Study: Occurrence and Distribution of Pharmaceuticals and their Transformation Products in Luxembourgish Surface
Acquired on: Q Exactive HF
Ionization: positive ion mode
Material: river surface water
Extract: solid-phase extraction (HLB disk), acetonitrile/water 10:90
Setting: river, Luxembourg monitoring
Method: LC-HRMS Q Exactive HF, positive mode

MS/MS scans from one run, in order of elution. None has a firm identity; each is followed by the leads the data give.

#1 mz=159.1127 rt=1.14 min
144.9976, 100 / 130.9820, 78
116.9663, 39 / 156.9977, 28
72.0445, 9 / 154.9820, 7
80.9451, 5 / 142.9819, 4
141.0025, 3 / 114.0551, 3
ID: The ion is C7H15N2O2+.

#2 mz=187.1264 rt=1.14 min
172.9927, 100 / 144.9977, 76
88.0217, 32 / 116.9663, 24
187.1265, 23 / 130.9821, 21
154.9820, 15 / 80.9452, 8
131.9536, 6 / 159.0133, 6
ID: C9H19N2S+; most likely C9H18N2S as [M+H]+. No structure assigned. Much of the strong signal is not assigned to this ion.

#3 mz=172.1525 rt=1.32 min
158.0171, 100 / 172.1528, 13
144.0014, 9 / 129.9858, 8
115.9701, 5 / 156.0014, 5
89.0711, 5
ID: Tentative composition C9H19N2O+. What was isolated is the M+1 isotope of that ion.

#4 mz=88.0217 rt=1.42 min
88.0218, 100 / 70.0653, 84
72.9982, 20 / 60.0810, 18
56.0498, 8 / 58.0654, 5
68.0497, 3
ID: By mass alone: 56.0498 C3H6N+. No confident formula. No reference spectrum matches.

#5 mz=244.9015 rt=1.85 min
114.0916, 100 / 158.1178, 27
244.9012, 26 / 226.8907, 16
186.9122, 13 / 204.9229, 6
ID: Precursor loses H2O to 226.8907. No confident formula. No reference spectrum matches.

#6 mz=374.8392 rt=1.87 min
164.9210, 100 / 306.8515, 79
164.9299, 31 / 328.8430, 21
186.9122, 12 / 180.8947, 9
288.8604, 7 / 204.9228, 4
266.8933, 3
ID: Reads as inorganic or metal-containing ion.

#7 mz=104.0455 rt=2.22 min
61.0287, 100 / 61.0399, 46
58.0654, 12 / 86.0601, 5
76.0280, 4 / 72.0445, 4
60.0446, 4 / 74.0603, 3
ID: The ion is C2H6N3O2+.

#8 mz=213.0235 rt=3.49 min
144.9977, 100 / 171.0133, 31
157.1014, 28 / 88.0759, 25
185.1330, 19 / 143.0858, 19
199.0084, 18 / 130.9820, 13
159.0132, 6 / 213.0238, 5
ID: Precursor loses C2H2O to 171.0133. No confident formula. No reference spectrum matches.

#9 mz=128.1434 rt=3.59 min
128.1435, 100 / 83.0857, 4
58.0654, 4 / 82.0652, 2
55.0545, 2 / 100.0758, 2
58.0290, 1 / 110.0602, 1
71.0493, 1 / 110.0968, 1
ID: Tentative composition C8H18N+. This spectrum alone may not be enough to confirm it.
Chance of each structure for C8H17N [M+H]+: 0.30 N,N-Dimethylcyclohexanamine, CN(C)C1CCCCC1; 0.12 N-Ethylcyclohexylamine, CCNC1CCCCC1; 0.58 not listed
Peak formulas, by exact mass: 55.0545 C4H7+; 58.0654 C3H8N+; 83.0857 C6H11+; 128.1435 precursor

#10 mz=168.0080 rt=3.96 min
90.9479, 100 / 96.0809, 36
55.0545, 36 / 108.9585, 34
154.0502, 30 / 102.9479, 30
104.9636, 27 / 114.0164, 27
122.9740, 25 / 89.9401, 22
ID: Reads as inorganic or metal-containing ion.

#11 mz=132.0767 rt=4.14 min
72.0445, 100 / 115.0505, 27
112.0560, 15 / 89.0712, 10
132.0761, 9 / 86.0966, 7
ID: C4H10N3O2+; most likely C4H9N3O2 as [M+H]+. No structure assigned.
Chance of each structure for C4H9N3O2 [M+H]+: 0.18 3-carbamoyl-1,1-dimethylurea, CN(C)C(=O)NC(N)=O; 0.82 not listed
Peak formulas, by exact mass: 72.0445 C3H6NO+; 89.0712 C3H9N2O+; 115.0505 C4H7N2O2+; 132.0761 precursor

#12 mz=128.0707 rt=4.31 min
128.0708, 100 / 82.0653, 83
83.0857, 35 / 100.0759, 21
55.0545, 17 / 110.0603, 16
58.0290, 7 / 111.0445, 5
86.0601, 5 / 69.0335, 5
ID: Precursor loses H2O to 110.0603, CO to 100.0759, CH2O2 to 82.0653. By mass alone: 111.0445 C6H7O2+, 110.0603 C6H8NO+, 100.0759 C5H10NO+, 86.0601 C4H8NO+, 82.0653 C5H8N+, 69.0335 C4H5O+, 58.0290 C2H4NO+, 55.0545 C4H7+. No confident formula. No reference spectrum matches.

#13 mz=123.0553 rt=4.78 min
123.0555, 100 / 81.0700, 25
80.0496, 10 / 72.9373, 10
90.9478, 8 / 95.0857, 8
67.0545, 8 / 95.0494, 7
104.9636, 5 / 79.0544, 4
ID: The ion is C6H7N2O+.

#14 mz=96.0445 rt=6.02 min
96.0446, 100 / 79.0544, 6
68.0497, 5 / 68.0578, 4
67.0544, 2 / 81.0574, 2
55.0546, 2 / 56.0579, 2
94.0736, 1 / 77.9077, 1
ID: Precursor loses CO to 68.0497. By mass alone: 68.0497 C4H6N+. No confident formula. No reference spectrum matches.

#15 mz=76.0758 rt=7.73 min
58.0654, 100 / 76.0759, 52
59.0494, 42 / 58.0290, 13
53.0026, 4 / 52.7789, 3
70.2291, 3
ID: C3H10NO+; most likely C3H9NO as [M+H]+. No structure assigned. Class: Organonitrogen compounds.
Chance of each structure for C3H9NO [M+H]+: 0.34 Alaninol, CC(N)CO; 0.06 3-Amino-1-propanol, NCCCO; 0.04 1-Amino-2-propanol, CC(O)CN; 0.56 not listed
Peak formulas, by exact mass: 58.0654 C3H8N+; 59.0494 C3H7O+; 76.0759 precursor

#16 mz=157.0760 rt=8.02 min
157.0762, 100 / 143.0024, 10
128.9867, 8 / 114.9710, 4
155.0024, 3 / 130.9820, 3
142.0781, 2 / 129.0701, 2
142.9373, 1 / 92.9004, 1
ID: By mass alone: 129.0701 C10H9+. No confident formula. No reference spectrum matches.

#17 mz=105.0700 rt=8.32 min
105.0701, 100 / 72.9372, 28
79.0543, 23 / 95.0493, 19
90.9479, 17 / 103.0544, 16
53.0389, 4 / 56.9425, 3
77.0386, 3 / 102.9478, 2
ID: Tentative composition C8H9+.

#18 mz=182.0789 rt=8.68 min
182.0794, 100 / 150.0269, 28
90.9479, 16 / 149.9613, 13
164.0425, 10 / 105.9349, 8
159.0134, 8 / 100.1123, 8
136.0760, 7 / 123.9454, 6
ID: The ion is C7H13NNaO3+. Another ion of the same compound would help confirm this.

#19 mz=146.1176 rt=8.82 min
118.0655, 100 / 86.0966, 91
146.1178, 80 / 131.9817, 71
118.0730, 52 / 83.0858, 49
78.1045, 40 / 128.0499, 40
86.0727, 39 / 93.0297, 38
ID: The ion is C7H16NO2+.

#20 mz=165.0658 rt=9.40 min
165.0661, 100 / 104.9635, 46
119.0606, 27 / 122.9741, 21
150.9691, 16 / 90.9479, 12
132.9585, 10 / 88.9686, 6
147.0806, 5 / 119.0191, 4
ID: Tentative composition C8H9N2O2+. This spectrum alone may not be enough to confirm it.

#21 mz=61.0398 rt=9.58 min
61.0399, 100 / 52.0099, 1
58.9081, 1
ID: The ion is CH5N2O+. Possibly formed in the source.

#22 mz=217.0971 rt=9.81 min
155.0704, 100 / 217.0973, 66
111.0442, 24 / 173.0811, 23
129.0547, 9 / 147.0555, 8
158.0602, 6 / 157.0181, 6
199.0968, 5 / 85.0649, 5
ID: By mass alone: 111.0442 C6H7O2+, 85.0649 C5H9O+. No confident formula. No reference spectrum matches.

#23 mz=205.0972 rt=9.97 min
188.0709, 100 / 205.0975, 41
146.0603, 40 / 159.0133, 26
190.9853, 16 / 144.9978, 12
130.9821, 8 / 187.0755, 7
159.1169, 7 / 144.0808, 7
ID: C11H13N2O2+; most likely C11H12N2O2 as [M+H]+. No structure assigned.
Chance of each structure for C11H12N2O2 [M+H]+: 0.15 2-(1H-indol-3-ylmethylamino)acetic acid, O=C(O)CNCc1c[nH]c2ccccc12; 0.07 Tryptophan, NC(Cc1c[nH]c2ccccc12)C(=O)O; 0.78 not listed
Peak formulas, by exact mass: 144.0808 C10H10N+; 146.0603 C9H8NO+; 188.0709 C11H10NO2+; 205.0975 precursor

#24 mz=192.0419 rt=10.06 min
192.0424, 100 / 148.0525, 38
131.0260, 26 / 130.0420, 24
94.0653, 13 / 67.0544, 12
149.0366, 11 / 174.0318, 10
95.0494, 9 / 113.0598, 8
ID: C7H11ClNO3+; most likely C7H10ClNO3 as [M+H]+. No structure assigned.
Chance of each structure for C7H10ClNO3 [M+H]+: 0.14 8-chloro-5-oxa-2-azabicyclo[5.1.0]octane-2-carboxylic acid, O=C(O)N1CCOCC2C(Cl)C21; 0.07 O=C1OC(CCl)C2CC(O)CN12; 0.05 4-carbonochloridoylpiperidine-1-carboxylic acid, O=C(Cl)C1CCN(C(=O)O)CC1; 0.74 not listed
Peak formulas, by exact mass: 67.0544 C5H7+; 94.0653 C6H8N+; 95.0494 C6H7O+; 113.0598 C6H9O2+; 130.0420 C6H9ClN+; 131.0260 C6H8ClO+; 148.0525 C6H11ClNO+; 149.0366 C6H10ClO2+; 174.0318 C7H9ClNO2+; 192.0424 precursor

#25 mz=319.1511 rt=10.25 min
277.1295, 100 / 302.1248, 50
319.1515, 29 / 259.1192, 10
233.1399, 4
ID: Tentative composition C14H19N6O3+.
Peak formulas, by exact mass: 233.1399 C12H17N4O+; 259.1192 C13H15N4O2+; 277.1295 C13H17N4O3+; 302.1248 C14H16N5O3+; 319.1515 precursor

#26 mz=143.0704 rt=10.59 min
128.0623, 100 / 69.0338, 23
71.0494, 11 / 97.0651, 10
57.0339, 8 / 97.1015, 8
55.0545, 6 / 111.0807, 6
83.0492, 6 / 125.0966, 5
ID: The ion is C7H11O3+.

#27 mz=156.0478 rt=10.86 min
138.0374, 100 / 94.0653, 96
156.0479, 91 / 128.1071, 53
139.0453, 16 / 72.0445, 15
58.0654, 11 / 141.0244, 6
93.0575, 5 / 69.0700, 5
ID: C7H10NOS+; most likely C7H9NOS as [M+H]+. No structure assigned.
Chance of each structure for C7H9NOS [M+H]+: 0.34 N-(2-methylsulfanylphenyl)hydroxylamine, CSc1ccccc1NO; 0.04 2-methylsulfinylaniline, CS(=O)c1ccccc1N; 0.62 not listed
Peak formulas, by exact mass: 58.0654 C3H8N+; 69.0700 C5H9+; 72.0445 C3H6NO+; 94.0653 C6H8N+; 138.0374 C7H8NS+; 139.0453 C7H9NS+•; 156.0479 precursor

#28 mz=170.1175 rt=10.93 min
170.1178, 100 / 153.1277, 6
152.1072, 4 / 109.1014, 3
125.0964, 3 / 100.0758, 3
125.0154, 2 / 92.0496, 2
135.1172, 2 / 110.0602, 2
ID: C9H16NO2+; most likely C9H15NO2 as [M+H]+. No structure assigned.
Peak formulas, by exact mass: 92.0496 C6H6N+; 100.0758 C5H10NO+; 109.1014 C8H13+; 110.0602 C6H8NO+; 125.0964 C8H13O+; 152.1072 C9H14NO+; 170.1178 precursor

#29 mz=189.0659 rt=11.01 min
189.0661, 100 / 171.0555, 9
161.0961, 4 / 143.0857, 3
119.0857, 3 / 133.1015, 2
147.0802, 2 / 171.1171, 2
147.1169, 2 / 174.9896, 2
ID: Tentative composition C10H9N2O2+.

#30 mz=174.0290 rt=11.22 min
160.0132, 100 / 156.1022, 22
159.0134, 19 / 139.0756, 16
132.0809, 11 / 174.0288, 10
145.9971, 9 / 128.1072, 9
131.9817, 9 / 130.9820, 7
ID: No confident formula. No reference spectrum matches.
